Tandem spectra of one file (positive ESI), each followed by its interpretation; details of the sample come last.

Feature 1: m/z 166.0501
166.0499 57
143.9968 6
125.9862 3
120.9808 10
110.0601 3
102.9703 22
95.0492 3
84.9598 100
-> Reads as calcium adduct ion (CaC2H12N3O3+). RT 89 s.

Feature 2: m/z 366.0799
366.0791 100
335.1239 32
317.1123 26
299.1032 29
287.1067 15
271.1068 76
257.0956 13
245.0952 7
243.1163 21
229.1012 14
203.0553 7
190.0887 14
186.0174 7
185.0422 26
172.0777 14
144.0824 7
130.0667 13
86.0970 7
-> Reads as calcium adduct ion (CaC16H22O5S+). RT 109 s.

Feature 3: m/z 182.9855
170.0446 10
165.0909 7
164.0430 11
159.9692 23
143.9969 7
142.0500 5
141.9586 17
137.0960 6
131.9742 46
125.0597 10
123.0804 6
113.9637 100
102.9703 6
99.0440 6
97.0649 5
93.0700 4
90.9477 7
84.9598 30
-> Likely inorganic or metal-containing ion. RT 92 s.

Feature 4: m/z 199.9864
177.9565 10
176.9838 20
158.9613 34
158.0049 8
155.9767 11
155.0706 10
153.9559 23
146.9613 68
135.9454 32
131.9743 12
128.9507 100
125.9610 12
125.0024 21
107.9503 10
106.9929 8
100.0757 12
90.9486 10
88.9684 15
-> Likely inorganic or metal-containing ion. RT 95 s.

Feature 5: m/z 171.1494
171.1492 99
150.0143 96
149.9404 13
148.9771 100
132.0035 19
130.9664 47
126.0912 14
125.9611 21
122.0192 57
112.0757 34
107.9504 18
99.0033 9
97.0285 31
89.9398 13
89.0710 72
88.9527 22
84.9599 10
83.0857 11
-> Tentative composition C9H19N2O+. This spectrum alone may not be enough to confirm it. Much of the strong signal is not assigned to this ion. RT 89 s.

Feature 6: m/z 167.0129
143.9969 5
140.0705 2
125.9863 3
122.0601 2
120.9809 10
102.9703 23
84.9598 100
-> Reads as calcium adduct ion (CaC5H7N2O2+). RT 108 s.

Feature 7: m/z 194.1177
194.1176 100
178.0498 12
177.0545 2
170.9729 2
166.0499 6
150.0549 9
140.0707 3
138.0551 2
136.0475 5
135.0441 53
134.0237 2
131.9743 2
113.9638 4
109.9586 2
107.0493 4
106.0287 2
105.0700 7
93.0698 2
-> Ion C11H16NO2+, likely [M+H]+ of C11H15NO2; structure open. RT 93 s.
Peak formulas, by exact mass: 105.0700: C8H9+ | 107.0493: C7H7O+ | 135.0441: C8H7O2+ | 140.0707: C7H10NO2+ | 150.0549: C8H8NO2+ | 194.1176: precursor

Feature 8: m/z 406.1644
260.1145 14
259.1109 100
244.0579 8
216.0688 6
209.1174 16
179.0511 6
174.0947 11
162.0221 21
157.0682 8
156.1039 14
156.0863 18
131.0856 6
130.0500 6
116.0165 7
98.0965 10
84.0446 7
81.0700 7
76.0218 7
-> Ion C16H28N3O7S+, likely [M+H]+ of C16H27N3O7S; structure open. This scan alone may not settle the call. RT 106 s.
Candidates for C16H27N3O7S [M+H]+, with the chance of each: CCCC(CC=O)SCC(NC(=O)CCC(N)C(=O)O)C(=O)NCC(=O)O 0.30 | other 0.70
Peak formulas, by exact mass: 76.0218: C2H6NS+ | 81.0700: C6H9+ | 84.0446: C4H6NO+ | 98.0965: C6H12N+ | 116.0165: C4H6NOS+ | 130.0500: C5H8NO3+ | 131.0856: C10H11+ | 157.0682: C8H13OS+ | 162.0221: C5H8NO3S+ | 174.0947: C8H16NOS+ | 209.1174: C12H17O3+ | 216.0688: C9H14NO3S+ | 259.1109: C11H19N2O3S+

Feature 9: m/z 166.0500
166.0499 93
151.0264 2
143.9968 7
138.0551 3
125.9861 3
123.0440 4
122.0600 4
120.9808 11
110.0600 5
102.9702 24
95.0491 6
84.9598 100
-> Reads as calcium adduct ion (CaC2H12N3O3+). RT 96 s.

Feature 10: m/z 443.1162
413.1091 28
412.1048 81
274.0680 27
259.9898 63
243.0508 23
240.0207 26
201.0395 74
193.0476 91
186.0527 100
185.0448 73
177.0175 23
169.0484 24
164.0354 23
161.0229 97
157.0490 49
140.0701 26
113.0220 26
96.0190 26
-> By mass alone: 96.0190 C3H2N3O+. RT 100 s.

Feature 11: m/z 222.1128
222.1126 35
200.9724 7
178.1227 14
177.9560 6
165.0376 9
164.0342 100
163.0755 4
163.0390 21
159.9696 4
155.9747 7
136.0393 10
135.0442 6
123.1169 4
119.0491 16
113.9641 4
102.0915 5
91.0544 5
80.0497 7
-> Tentative composition C12H16NO3+. RT 100 s.
Peak formulas, by exact mass: 80.0497: C5H6N+ | 91.0544: C7H7+ | 102.0915: C5H12NO+ | 119.0491: C8H7O+ | 135.0442: C8H7O2+ | 136.0393: C7H6NO2+ | 163.0390: C9H7O3+ | 163.0755: C10H11O2+ | 164.0342: C8H6NO3+ | 178.1227: C11H16NO+ | 222.1126: precursor

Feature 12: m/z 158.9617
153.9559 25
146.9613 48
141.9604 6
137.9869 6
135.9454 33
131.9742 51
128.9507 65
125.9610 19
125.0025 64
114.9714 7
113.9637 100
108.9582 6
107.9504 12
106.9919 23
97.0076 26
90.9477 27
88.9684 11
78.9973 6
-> Likely inorganic or metal-containing ion. RT 89 s.

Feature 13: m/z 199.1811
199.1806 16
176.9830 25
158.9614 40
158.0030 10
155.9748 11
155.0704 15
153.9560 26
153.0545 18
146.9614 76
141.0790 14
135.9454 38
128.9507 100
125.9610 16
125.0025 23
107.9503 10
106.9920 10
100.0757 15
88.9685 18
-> Tentative composition C11H23N2O+. This spectrum alone may not be enough to confirm it. Much of the strong signal is not assigned to this ion. RT 89 s.

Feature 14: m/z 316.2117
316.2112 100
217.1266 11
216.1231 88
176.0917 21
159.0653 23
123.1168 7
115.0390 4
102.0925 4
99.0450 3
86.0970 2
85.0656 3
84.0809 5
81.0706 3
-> Tentatively COC(=O)CCC(=O)OCCN1C(C)(C)CC(O)CC1(C)C (C16H29NO5, [M+H]+). RT 87 s.
Candidates for C16H29NO5 [M+H]+, with the chance of each: COC(=O)CCC(=O)OCCN1C(C)(C)CC(O)CC1(C)C 0.65 | C=C(CC(=O)OC)OOCCN1C(C)(C)CC(O)CC1(C)C 0.06 | COC(=O)CCC(=O)OCCN1C(C)(C)CCC(O)C1(C)C 0.03 | other 0.26
Peak formulas, by exact mass: 84.0809: C5H10N+ | 115.0390: C5H7O3+ | 123.1168: C9H15+ | 159.0653: C7H11O4+ | 176.0917: C7H14NO4+ | 216.1231: C10H18NO4+ | 316.2112: precursor

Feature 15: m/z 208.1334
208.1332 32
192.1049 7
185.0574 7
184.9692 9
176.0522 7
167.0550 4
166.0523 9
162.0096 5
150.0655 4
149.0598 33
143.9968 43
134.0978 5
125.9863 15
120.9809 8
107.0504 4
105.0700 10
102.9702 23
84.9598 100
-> Tentative composition C12H18NO2+. Much of the strong signal is not assigned to this ion. RT 95 s.

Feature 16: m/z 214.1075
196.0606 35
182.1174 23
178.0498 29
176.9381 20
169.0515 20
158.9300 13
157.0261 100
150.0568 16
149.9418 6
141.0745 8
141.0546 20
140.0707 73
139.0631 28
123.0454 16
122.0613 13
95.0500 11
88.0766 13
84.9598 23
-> Composition C10H16NO4+; not identified further. Much of the strong signal is not assigned to this ion. RT 89 s.

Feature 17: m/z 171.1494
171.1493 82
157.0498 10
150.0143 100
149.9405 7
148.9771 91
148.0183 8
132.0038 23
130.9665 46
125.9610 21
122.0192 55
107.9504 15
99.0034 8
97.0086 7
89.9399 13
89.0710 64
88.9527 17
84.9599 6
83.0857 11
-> Tentative composition C9H19N2O+. This spectrum alone may not be enough to confirm it. Much of the strong signal is not assigned to this ion. RT 95 s.

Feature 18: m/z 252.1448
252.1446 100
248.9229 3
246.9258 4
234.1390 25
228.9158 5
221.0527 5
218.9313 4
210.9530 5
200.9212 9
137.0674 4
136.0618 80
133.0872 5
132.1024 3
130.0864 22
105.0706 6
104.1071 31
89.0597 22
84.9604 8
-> Tentative composition C10H22NO6+. This ion alone may not settle the call. RT 94 s.

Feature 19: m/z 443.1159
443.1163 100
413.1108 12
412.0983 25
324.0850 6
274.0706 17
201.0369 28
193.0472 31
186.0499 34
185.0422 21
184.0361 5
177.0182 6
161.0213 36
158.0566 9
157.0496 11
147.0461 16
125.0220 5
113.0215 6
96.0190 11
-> Ion C17H24NaO12+, likely [M+Na]+ of C17H24O12; structure open. This scan alone may not settle the call. RT 107 s.
Peak formulas, by exact mass: 113.0215: C3H6NaO3+ | 157.0496: C7H9O4+ | 161.0213: C7H6NaO3+ | 177.0182: C9H5O4+ | 184.0361: C8H8O5+• | 185.0422: C6H10NaO5+ | 193.0472: C8H10NaO4+ | 201.0369: C6H10NaO6+ | 324.0850: C15H16O8+• | 412.0983: C16H21NaO11+• | 443.1163: precursor

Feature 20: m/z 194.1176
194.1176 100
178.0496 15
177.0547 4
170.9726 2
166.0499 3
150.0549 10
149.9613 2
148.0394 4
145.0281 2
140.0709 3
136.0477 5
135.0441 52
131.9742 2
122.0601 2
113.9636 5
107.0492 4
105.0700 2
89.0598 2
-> Ion C11H16NO2+, likely [M+H]+ of C11H15NO2; structure open. RT 99 s.
Peak formulas, by exact mass: 107.0492: C7H7O+ | 135.0441: C8H7O2+ | 140.0709: C7H10NO2+ | 150.0549: C8H8NO2+ | 194.1176: precursor

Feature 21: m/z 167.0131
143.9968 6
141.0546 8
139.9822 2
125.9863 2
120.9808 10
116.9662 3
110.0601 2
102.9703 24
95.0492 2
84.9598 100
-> Likely inorganic or metal-containing ion. RT 88 s.

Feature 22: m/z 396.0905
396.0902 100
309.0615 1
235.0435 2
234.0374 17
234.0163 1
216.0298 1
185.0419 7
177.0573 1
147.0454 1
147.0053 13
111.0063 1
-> Tentatively DIMBOA + O-Hex, COc1ccc2c(c1)OC(OC1OC(CO)C(O)C(O)C1O)C(=O)N2O or a related isomer (C15H19NO10, [M+Na]+). RT 107 s.
Candidates for C15H19NO10 [M+Na]+, with the chance of each: DIMBOA + O-Hex, COc1ccc2c(c1)OC(OC1OC(CO)C(O)C(O)C1O)C(=O)N2O 0.52 | O=C1C(OC2OC(CO)C(O)C(O)C2O)Oc2cc(CO)ccc2N1O 0.05 | COC(=O)CC(C=CC(=O)O)=C(C#N)OC1OC(CO)C(O)C(O)C1O 0.03 | other 0.40
Peak formulas, by exact mass: 147.0053: C6H4NaO3+ | 185.0419: C6H10NaO5+ | 216.0298: C11H6NO4+ | 234.0374: C9H9NNaO5+ | 309.0615: C14H13O8+ | 396.0902: precursor

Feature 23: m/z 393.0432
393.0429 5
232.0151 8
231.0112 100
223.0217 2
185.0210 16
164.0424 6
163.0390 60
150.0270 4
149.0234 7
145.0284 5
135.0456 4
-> Tentatively 2-O-Caffeoylhydroxycitric acid, O=C(O)CC(O)(C(=O)O)C(OC(=O)C=Cc1ccc(O)c(O)c1)C(=O)O (C15H14O11, [M+Na]+). RT 93 s.
Candidates for C15H14O11 [M+Na]+, with the chance of each: 2-O-Caffeoylhydroxycitric acid, O=C(O)CC(O)(C(=O)O)C(OC(=O)C=Cc1ccc(O)c(O)c1)C(=O)O 0.59 | other 0.41
Peak formulas, by exact mass: 145.0284: C9H5O2+ | 149.0234: C8H5O3+ | 163.0390: C9H7O3+ | 185.0210: C9H6NaO3+ | 231.0112: C6H8NaO8+ | 393.0429: precursor

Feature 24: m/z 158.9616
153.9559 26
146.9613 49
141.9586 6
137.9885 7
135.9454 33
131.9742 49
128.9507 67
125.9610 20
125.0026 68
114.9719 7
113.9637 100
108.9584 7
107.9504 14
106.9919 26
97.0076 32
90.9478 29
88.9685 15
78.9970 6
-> Likely inorganic or metal-containing ion. RT 95 s.

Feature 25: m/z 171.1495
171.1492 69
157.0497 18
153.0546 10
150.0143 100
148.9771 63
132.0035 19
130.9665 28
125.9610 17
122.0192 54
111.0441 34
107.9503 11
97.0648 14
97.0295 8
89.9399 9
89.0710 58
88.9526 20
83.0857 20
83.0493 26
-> Tentative composition C9H19N2O+. This spectrum alone may not be enough to confirm it. Much of the strong signal is not assigned to this ion. RT 113 s.

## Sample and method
Organism or sample type: Zea mays with Bacillus subtilis
Instrument: Q-Exactive
Preparation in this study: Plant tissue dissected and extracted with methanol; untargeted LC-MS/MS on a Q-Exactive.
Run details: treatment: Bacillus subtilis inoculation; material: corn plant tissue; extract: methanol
Data set: Corn-Bacillus Interaction V
Keywords: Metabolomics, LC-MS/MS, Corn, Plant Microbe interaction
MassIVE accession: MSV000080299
